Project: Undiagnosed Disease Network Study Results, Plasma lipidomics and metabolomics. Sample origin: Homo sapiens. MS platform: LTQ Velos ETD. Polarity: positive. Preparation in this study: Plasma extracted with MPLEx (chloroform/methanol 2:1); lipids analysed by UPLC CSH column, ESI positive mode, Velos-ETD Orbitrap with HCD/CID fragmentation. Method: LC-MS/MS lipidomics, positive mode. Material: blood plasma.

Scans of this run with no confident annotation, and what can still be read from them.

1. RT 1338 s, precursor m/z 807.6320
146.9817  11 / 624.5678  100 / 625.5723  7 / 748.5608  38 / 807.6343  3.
Tentatively the lipid SM 40:2;O2 (C45H89N2O6P, [M+Na]+).
Peaks: 807.6343 C45H89N2NaO6P+ precursor; 748.5608 C42H80NNaO6P+; 146.9817 C2H5NaO4P+

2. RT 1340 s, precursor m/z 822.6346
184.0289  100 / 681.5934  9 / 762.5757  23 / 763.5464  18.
Ion C48H89NO7P+, likely [M+H]+ of C48H88NO7P; structure open. A better scan would help confirm this.
Peaks: 762.5757 C45H81NO6P+; 681.5934 C42H82O4P+; 184.0289 C8H9O3P+•

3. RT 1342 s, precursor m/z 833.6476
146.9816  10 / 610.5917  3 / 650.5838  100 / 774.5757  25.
Ion C47H91N2NaO6P+, likely [M+Na]+ of C47H91N2O6P; structure open.
Peaks: 774.5757 C44H82NNaO6P+; 146.9816 C2H5NaO4P+

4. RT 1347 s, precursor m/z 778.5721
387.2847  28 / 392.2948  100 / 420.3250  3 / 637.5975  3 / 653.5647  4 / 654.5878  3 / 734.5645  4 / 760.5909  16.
Best ion formula, uncertain: C45H81NO7P+. A better scan would help confirm this.
Peaks: 392.2948 C27H38NO+

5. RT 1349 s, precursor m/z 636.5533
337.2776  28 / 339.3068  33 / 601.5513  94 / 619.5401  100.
Best ion formula, uncertain: C39H74NO5+. A better scan would help confirm this. Some main peaks are unassigned, so the spectrum may be mixed.

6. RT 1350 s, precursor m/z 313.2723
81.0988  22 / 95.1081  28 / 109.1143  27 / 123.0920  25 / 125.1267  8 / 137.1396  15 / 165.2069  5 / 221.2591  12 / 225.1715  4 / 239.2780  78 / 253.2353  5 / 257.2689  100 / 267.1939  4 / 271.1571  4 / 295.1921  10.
Ion formula C19H37O3+; adduct and structure open. A better scan would help confirm this.

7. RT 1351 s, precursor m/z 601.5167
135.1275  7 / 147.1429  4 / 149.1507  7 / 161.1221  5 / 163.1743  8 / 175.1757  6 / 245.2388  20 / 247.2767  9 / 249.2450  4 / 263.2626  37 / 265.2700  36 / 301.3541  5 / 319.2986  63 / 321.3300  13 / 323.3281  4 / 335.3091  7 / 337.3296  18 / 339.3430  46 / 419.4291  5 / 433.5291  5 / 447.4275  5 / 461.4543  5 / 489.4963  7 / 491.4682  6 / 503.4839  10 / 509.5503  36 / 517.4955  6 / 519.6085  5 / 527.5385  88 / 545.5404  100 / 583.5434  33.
Best ion formula, uncertain: C39H69O4+.

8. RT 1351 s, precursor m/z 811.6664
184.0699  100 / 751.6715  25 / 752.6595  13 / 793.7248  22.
Best ion formula, uncertain: C47H92N2O6P+. A better scan would help confirm this.

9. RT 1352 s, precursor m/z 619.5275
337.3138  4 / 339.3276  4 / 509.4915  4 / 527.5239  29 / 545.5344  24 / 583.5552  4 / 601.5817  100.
Likely inorganic or metal-containing ion.

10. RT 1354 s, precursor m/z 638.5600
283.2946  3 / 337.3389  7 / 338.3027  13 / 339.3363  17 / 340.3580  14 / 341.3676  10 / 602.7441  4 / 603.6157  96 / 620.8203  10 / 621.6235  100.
Best ion formula, uncertain: C39H74NO5+. What was isolated is the M+2 isotope of that ion.

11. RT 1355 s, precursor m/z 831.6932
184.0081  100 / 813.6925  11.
Best ion formula, uncertain: C47H96N2O7P+. A better scan would help confirm this.

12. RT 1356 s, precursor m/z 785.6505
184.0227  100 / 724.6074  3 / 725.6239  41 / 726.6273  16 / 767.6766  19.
Best ion formula, uncertain: C45H90N2O6P+. A better scan would help confirm this.

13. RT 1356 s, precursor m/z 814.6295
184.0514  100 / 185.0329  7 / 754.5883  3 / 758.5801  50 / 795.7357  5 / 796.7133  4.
Tentatively the lipid PC 38:2 (C46H88NO8P, [M+H]+). A better scan would help confirm this.

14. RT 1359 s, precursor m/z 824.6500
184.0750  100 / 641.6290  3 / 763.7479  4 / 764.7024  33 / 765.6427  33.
Ion C48H91NO7P+, likely [M+H]+ of C48H90NO7P; structure open. A better scan would help confirm this.
Peaks: 184.0750 C12H10NO+

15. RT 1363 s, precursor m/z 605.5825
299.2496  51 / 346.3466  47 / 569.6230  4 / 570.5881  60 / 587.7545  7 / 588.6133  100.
Likely inorganic or metal-containing ion. A better scan would help confirm this.

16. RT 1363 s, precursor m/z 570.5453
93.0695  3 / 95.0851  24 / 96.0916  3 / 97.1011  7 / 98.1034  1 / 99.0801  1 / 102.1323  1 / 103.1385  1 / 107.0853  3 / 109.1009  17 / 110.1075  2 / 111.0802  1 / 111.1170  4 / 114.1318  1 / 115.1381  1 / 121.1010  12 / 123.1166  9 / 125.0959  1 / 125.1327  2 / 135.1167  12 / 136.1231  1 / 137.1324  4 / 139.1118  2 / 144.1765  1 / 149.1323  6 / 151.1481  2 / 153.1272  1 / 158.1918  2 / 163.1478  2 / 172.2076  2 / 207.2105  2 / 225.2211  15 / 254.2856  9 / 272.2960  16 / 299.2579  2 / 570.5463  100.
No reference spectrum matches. No formula scored well. Small ions: 163.1478 C12H19+, 153.1272 C10H17O+, 151.1481 C11H19+, 149.1323 C11H17+, 139.1118 C9H15O+, 137.1324 C10H17+, 135.1167 C10H15+, 125.1327 C9H17+, 123.1166 C9H15+, 121.1010 C9H13+, 111.1170 C8H15+, 111.0802 C7H11O+, 109.1009 C8H13+, 107.0853 C8H11+, 97.1011 C7H13+, 95.0851 C7H11+, 93.0695 C7H9+.
